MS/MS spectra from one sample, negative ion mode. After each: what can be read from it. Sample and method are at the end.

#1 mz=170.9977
59.0137 120 C2H3O2-
71.0140 11
79.9578 86
89.0253 11
91.0412 10
95.9535 11
96.9611 999 HO4S-
170.9980 454 C3H7O6S- precursor
-> Tentative composition C3H7O6S-. (p = 0.82). Retention time: 539 s. CE 53.

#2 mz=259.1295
82.0303 71 C4H4NO-
84.0453 47 C4H6NO-
106.8770 58
128.0366 651 C5H6NO3-
130.0887 999 C6H12NO2-
197.1306 138 C10H17N2O2-
241.1200 156 C11H17N2O4-
254.9002 56
259.1302 199 C11H19N2O5- precursor
-> Ion formula C11H19N2O5-; adduct and structure open. Class: Carboxylic acids and derivatives. A better scan would help confirm this. (p = 0.97). Retention time: 575 s. CE 53.

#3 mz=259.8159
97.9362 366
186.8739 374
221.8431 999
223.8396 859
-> Reads as inorganic or metal-containing ion. (p = 0.80). Retention time: 595 s. CE 53.

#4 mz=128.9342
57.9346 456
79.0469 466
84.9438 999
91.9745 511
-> Reads as inorganic or metal-containing ion. (p = 0.65) The spectrum may be mixed. Retention time: 513 s. CE 53.

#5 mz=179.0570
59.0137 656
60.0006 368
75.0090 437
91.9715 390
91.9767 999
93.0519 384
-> Tentative composition C7H7N4O2-. A better scan would help confirm this. Much of the strong signal is not assigned to this ion. Retention time: 555 s. CE 53.

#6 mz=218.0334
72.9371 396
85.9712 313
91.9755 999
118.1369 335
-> Reads as inorganic or metal-containing ion. (p = 0.65). Retention time: 562 s. CE 53.

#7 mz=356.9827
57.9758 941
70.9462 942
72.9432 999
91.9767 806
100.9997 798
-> Reads as inorganic or metal-containing ion. (p = 0.65). Retention time: 588 s. CE 53.

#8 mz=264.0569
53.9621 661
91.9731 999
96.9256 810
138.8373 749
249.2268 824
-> Reads as inorganic or metal-containing ion. (p = 0.65). Retention time: 526 s. CE 53.

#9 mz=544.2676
54.0284 17
78.9593 999 O3P-
121.1385 19
152.9970 248 C3H6O5P-
223.7884 20
295.2023 24
544.2679 93 C26H43NO9P- precursor
-> A weak lead: LPS 20:4, C26H44NO9P, [M-H]-. (p = 0.59). Retention time: 516 s. CE 53.

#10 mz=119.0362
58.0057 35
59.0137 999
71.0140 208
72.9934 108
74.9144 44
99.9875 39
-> Tentative composition C5H3N4-. This ion alone may not settle the call. Much of the strong signal is not assigned to this ion. Retention time: 569 s. CE 53.

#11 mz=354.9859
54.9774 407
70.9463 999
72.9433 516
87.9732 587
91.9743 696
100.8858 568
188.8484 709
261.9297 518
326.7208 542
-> Tentative composition C12H12BrN4O2S-. Much of the strong signal is not assigned to this ion. Retention time: 589 s. CE 53.

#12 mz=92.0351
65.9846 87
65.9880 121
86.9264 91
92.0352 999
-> Tentative composition C2H6NO3-. Retention time: 513 s. CE 53.

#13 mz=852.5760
64.0781 46
78.9593 943 O3P-
168.0443 63 C4H11NO4P-
281.2479 241
792.5538 551
852.5773 999 C47H83NO10P- precursor
-> Likely the lipid PC 38:5 (C46H82NO8P, [M+HCOO]-). A better scan would help confirm this. (p = 0.75). Retention time: 493 s. CE 53.

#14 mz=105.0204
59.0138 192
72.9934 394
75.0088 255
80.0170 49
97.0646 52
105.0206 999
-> Unassigned. Retention time: 614 s. CE 53.

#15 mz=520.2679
78.9593 999 O3P-
91.9740 51
96.9702 37
115.0477 18
152.9967 249 C3H6O5P-
194.0585 17
402.7578 19
520.2678 203 C24H43NO9P- precursor
-> Ion C24H43NO9P-, likely [M-H]- of C24H44NO9P; structure open. Class: Glycerophospholipids. (p = 0.74). Retention time: 504 s. CE 53.

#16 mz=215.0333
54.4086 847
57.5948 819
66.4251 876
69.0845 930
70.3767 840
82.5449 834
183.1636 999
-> Tentative composition C7H8ClN4O2-. This ion alone may not settle the call. Much of the strong signal is not assigned to this ion. Retention time: 513 s. CE 53.

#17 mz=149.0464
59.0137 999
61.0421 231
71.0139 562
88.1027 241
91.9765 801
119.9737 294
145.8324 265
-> Tentative composition C6H5N4O-. A better scan would help confirm this. Retention time: 573 s. CE 53.

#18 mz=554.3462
63.0655 16
78.9594 999 O3P-
79.0683 20
91.9718 33
91.9777 32
152.9972 19
168.0438 49 C4H11NO4P-
186.1071 20
249.7387 19
279.2329 303 C18H31O2-
281.2487 448 C18H33O2-
489.6819 22
504.3089 295
506.3224 305
-> Tentative composition C26H53NO9P-. This ion alone may not settle the call. (p = 0.62). Retention time: 553 s. CE 53.

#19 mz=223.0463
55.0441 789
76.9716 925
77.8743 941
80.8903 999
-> Reads as inorganic or metal-containing ion. (p = 0.65). Retention time: 621 s. CE 53.

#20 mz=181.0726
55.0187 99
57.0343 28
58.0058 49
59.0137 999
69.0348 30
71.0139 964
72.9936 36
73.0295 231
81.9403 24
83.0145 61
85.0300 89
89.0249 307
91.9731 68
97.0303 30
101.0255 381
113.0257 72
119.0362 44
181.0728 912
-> Unassigned. Retention time: 546 s. CE 53.

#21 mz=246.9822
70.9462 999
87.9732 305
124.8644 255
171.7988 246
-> Reads as inorganic or metal-containing ion. (p = 0.65). Retention time: 592 s. CE 53.

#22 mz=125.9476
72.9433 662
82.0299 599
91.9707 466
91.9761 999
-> Reads as inorganic or metal-containing ion. (p = 0.65). Retention time: 589 s. CE 53.

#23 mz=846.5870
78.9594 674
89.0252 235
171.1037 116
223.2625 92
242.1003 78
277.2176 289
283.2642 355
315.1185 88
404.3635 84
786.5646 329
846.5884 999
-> Unassigned. Retention time: 510 s. CE 53.

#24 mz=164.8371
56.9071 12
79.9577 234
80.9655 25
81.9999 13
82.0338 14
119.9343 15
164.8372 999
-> Reads as inorganic or metal-containing ion. (p = 0.65). Retention time: 582 s. CE 53.

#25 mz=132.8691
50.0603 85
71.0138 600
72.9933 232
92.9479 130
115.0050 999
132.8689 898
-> No annotation. The spectrum may be mixed. Retention time: 530 s. CE 53.

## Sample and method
Organism or sample type: Rattus norvegicus
Instrument: Thermo Q Exactive Orbitrap
Preparation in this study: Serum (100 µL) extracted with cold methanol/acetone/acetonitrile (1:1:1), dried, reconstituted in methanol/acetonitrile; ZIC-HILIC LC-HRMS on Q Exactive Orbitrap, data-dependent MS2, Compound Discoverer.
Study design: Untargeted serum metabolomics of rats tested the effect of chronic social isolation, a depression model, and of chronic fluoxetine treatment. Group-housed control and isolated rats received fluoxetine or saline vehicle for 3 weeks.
This injection: material: serum; treatment: fluoxetine; health: control (group housed); dose: 15 mg/kg/day; time: 3 weeks treatment
Project: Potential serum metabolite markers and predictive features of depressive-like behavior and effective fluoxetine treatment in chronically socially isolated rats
